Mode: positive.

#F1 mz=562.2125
strong (>30%): 207.0650 [C11H11O4+]
medium (5-30%): 89.0366 [C7H5+] 175.0371 [C10H7O3+] 208.0705
weak (<5%): 177.0885 285.1014 369.1004 [C13H21O12+] 395.1873 [C17H31O10+] 425.1936
Annotation: Tentative composition C24H36NO14+. (p = 0.73). Observed at 401 s.

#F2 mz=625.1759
strong (>30%): 207.0640 [C11H11O4+]
medium (5-30%): 151.0400 [C8H7O3+] 175.0422 208.0702 383.0968 [C17H19O10+]
weak (<5%): 147.0467 151.0689 175.1385 209.0727 251.1183 327.0682 328.0623 401.1186 [C21H21O8+] 402.1000
Annotation: Tentative composition C28H33O16+. (p = 0.63). Observed at 458 s.

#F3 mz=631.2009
strong (>30%): 149.0959 [C10H13O+] 167.1081 [C10H15O2+] 303.0480 [C15H11O7+] 329.1614 [C16H25O7+]
medium (5-30%): 81.0698 [C6H9+] 82.0721 121.1001 [C9H13+] 122.1009 139.1145 150.0983 168.1126 293.1425 293.2019 294.1382 303.1191 304.0574 311.1530 330.1684
Annotation: Tentatively Cypellogin A, CC(C)(O)C1CC=C(C(=O)OCC2OC(Oc3c(-c4ccc(O)c(O)c4)oc4cc(O)cc(O)c4c3=O)C(O)C(O)C2O)CC1 or a related isomer (C31H34O14, [M+H]+). Class: Flavonoids. A better scan would help confirm this. (p = 0.52). Observed at 473 s.
Candidates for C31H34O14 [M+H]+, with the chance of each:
Cypellogin A, CC(C)(O)C1CC=C(C(=O)OCC2OC(Oc3c(-c4ccc(O)c(O)c4)oc4cc(O)cc(O)c4c3=O)C(O)C(O)C2O)CC1, p=22%
CC(C)(O)C1CC=C(C(=O)OCC2OC(Oc3ccc(-c4oc5cc(O)cc(O)c5c(=O)c4O)cc3O)C(O)C(O)C2O)CC1, p=8%
none of these, p=70%

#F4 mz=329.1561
strong (>30%): 121.1001 [C9H13+] 149.0966 [C10H13O+]
medium (5-30%): 69.0321 [C4H5O+] 79.0544 [C6H7+] 81.0342 [C5H5O+] 81.0695 [C6H9+] 85.0299 [C4H5O2+] 93.0330 [C6H5O+] 93.0695 [C7H9+] 97.0305 109.0268 [C6H5O2+] 111.0442 [C6H7O2+] 127.0382 [C6H7O3+] 131.0818 150.0980 167.1080 [C10H15O2+]
weak (<5%): 145.0458 293.1463
Annotation: Ion C16H25O7+, likely [M+H-H2O]+ of C16H26O8; structure open. A better scan would help confirm this. (p = 0.73). Observed at 497 s.
Candidates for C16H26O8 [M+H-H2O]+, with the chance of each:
Eucalmaidin a, CC(C)(O)C1CC=C(C(=O)OCC2OC(O)C(O)C(O)C2O)CC1, p=13%
CC(C)(O)C1CC=C(C(=O)OCC(O)C(O)C(O)C(O)C=O)CC1, p=12%
none of these, p=75%

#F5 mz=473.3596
strong (>30%): 219.1744 [C15H23O+] 237.1842 [C15H25O2+]
medium (5-30%): 220.1781 238.1874
weak (<5%): 161.1337 201.1623
Annotation: The ion is C30H49O4+. A better scan would help confirm this. (p = 0.97). Observed at 548 s.

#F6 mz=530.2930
strong (>30%): 149.0950 [C10H13O+] 167.1055 [C10H15O2+] 311.1503 [C16H23O6+] 329.1591 [C16H25O7+]
medium (5-30%): 81.0703 [C6H9+] 150.1008 168.1143 293.1354 [C16H21O5+] 312.1600 330.1612
weak (<5%): 82.0726 93.0687 97.0262 111.0472 121.1003 [C9H13+] 126.0862 139.1108 207.0591
Annotation: Tentatively Cuniloside, CC(C)(O)C1CC=C(C(=O)OCC2OC(OC(=O)C3=CCC(C(C)(C)O)CC3)C(O)C(O)C2O)CC1 or a related isomer (C26H40O10, [M+NH4]+). Class: Saccharolipids. (p = 0.65). Observed at 498 s.
Candidates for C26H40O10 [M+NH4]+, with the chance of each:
Cuniloside, CC(C)(O)C1CC=C(C(=O)OCC2OC(OC(=O)C3=CCC(C(C)(C)O)CC3)C(O)C(O)C2O)CC1, p=33%
C=CC(C)(O)CCC=C(C)C(=O)OC1OC(COC(=O)C2=CCC(C(C)(C)O)CC2)C(O)C(O)C1O, p=5%
none of these, p=62%

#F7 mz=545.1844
strong (>30%): 207.0655 [C11H11O4+]
medium (5-30%): 175.0320 208.0680
weak (<5%): 147.0391 168.0806 175.0773 176.0474 181.1002 [C14H13+] 220.1181 260.1104 303.0963 367.1095
Annotation: Tentative composition C24H33O14+. Another ion of the same compound would help confirm this. (p = 0.71). Observed at 398 s.

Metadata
Source: Eremophila weldii
Acquired on: micrOTOF-Q II
Study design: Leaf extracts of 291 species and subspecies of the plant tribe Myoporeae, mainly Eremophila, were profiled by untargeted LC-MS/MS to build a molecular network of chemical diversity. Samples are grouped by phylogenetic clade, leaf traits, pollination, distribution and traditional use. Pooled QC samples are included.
Run details: phylogenetic clade: h10; material: leaf extract; setting: eremean
Dataset: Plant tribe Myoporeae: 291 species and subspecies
